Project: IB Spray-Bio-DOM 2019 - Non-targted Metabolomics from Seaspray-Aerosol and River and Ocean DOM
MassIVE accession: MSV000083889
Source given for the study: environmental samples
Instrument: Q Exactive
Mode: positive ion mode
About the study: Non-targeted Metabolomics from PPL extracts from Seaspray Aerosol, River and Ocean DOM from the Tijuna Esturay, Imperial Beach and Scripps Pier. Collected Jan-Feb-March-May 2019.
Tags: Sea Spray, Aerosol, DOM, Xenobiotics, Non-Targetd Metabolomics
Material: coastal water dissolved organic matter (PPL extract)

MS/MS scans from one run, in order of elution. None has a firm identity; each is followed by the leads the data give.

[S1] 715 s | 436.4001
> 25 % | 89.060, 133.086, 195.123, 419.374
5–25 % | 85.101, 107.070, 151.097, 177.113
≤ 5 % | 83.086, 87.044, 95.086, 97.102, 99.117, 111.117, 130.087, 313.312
Likely 2-[2-[2-(2-hexadecoxyethoxy)ethoxy]ethoxy]ethanol, CCCCCCCCCCCCCCCCOCCOCCOCCOCCO or a close isomer (C24H50O5, [M+NH4]+). Likely class: Organooxygen compounds. Estimated probability 0.73.
Possible structures for C24H50O5 [M+NH4]+ (probability): 73% 2-[2-[2-(2-hexadecoxyethoxy)ethoxy]ethoxy]ethanol, CCCCCCCCCCCCCCCCOCCOCCOCCOCCO | 27% none of these
Assigned peaks: 419.374 C24H51O5+ (loss of NH3) | 195.123 C8H19O5+ | 151.097 C6H15O4+ | 107.070 C4H11O3+ | 85.101 C6H13+

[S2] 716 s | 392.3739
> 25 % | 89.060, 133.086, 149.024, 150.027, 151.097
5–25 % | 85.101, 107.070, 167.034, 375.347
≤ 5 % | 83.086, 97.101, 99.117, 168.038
Likely 2-[2-(2-hexadecoxyethoxy)ethoxy]ethanol, CCCCCCCCCCCCCCCCOCCOCCOCCO or a close isomer (C22H46O4, [M+NH4]+). Estimated probability 0.71.
Possible structures for C22H46O4 [M+NH4]+ (probability): 71% 2-[2-(2-hexadecoxyethoxy)ethoxy]ethanol, CCCCCCCCCCCCCCCCOCCOCCOCCO | 29% none of these
Assigned peaks: 375.347 C22H47O4+ (loss of NH3) | 151.097 C6H15O4+ | 107.070 C4H11O3+ | 85.101 C6H13+

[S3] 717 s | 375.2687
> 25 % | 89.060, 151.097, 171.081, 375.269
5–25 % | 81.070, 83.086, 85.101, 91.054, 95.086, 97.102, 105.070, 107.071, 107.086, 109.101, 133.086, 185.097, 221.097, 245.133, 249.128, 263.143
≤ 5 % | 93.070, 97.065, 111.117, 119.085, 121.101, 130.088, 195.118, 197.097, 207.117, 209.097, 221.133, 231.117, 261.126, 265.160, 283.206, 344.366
By mass alone: 151.097 C6H15O4+, 133.086 C6H13O3+, 109.101 C8H13+, 107.086 C8H11+, 107.071 C4H11O3+, 105.070 C8H9+, 97.102 C7H13+, 95.086 C7H11+, 91.054 C7H7+, 89.060 C4H9O2+, 85.101 C6H13+, 83.086 C6H11+, 81.070 C6H9+. No formula scored well. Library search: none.

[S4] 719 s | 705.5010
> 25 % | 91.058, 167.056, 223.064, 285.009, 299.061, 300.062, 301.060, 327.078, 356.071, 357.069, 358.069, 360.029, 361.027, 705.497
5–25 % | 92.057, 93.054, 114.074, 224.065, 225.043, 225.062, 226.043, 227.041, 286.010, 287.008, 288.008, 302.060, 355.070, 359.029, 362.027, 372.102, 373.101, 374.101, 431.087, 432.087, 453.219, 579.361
By mass alone: 93.054 C3H9O3+. No formula scored well. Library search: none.

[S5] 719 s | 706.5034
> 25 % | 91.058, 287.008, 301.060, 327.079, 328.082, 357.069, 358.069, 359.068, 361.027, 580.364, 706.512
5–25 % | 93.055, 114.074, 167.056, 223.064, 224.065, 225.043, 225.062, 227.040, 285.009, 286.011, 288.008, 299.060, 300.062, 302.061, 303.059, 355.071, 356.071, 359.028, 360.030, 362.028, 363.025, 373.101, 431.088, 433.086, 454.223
By mass alone: 93.055 C3H9O3+. No formula scored well. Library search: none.

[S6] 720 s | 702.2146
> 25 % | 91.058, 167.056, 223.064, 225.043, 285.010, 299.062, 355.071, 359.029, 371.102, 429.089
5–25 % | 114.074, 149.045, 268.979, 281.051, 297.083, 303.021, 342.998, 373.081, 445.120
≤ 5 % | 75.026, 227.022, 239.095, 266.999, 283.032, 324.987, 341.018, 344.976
Reads as siloxane background ion. Estimated probability 0.95.

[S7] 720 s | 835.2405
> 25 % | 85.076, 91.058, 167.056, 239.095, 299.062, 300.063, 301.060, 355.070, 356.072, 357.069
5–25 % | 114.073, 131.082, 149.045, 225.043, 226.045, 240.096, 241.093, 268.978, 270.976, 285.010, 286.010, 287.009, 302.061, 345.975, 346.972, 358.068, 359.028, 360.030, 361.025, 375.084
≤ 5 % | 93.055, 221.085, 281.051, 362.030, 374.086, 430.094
By mass alone: 131.082 C5H11N2O2+, 85.076 C4H9N2+. No formula scored well. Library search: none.

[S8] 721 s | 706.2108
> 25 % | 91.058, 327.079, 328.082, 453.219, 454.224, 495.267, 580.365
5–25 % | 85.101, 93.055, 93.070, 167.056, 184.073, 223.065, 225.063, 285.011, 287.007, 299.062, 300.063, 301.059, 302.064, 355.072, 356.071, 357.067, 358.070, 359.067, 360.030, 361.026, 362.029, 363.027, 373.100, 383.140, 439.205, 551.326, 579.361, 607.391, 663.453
By mass alone: 93.070 C7H9+, 93.055 C3H9O3+, 85.101 C6H13+. No formula scored well. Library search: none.

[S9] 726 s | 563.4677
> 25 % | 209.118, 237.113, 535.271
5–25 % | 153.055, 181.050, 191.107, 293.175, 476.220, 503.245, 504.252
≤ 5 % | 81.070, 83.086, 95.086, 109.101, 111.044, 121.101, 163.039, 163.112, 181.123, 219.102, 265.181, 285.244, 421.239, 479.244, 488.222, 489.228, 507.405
Tentative composition C35H63O5+. Estimated probability 0.53.
Assigned peaks: 293.175 C17H25O4+ | 237.113 C13H17O4+ | 209.118 C12H17O3+ | 191.107 C12H15O2+ | 181.050 C9H9O4+ | 153.055 C8H9O3+ | 111.044 C6H7O2+

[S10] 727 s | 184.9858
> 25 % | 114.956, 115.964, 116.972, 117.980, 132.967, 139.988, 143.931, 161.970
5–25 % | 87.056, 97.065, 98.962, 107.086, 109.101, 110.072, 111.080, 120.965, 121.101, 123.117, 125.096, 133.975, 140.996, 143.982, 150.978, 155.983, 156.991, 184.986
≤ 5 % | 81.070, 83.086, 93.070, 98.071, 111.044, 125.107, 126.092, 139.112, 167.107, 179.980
Reads as inorganic or metal-containing ion. Estimated probability 0.80.

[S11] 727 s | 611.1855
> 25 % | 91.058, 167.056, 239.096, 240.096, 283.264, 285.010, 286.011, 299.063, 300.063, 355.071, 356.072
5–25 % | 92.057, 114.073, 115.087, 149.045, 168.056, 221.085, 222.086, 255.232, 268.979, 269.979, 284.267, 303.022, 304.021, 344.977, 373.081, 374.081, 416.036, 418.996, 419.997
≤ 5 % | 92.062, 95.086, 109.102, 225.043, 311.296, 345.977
By mass alone: 168.056 C10H6N3+, 149.045 C5H9O5+, 115.087 C5H11N2O+. No formula scored well. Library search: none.

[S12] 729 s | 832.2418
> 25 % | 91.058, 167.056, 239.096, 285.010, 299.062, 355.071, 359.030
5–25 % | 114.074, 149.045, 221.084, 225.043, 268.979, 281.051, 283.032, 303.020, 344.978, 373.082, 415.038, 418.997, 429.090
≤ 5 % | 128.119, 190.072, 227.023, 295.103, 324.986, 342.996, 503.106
Reads as siloxane background ion. Estimated probability 0.95.

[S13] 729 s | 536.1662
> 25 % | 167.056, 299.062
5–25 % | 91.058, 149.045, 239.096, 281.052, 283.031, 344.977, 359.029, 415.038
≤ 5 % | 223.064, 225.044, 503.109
Reads as siloxane background ion. Estimated probability 0.95.

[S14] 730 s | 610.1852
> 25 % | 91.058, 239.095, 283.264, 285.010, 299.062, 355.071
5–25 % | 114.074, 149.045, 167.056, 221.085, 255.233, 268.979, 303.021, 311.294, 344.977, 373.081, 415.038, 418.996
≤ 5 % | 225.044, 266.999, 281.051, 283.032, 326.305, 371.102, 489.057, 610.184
Reads as siloxane background ion. Estimated probability 0.95.

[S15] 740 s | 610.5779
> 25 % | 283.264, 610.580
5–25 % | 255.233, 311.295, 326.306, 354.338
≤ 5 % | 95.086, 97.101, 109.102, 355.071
The ion is C38H76NO4+. Estimated probability 1.00.
Possible structures for C38H76NO4 [M]+ (probability): 30% bis(2-hexadecanoyloxyethyl)-dimethylazanium, CCCCCCCCCCCCCCCC(=O)OCC[N+](C)(C)CCOC(=O)CCCCCCCCCCCCCCC | 70% none of these
Assigned peaks: 610.580 precursor | 354.338 C22H44NO2+ | 326.306 C20H40NO2+ | 311.295 C20H39O2+ | 283.264 C18H35O2+ | 255.233 C16H31O2+

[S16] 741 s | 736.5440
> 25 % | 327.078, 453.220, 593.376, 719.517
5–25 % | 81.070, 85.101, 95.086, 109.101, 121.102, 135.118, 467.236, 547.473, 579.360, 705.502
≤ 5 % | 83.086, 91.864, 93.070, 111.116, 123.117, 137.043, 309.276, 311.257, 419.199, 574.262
Neutral losses: NH3 to 719.517, CH5N to 705.502. By mass alone: 109.101 C8H13+, 95.086 C7H11+, 85.101 C6H13+, 81.070 C6H9+. Formula candidates: C46H75NO4P+ (93% of fragment height). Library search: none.
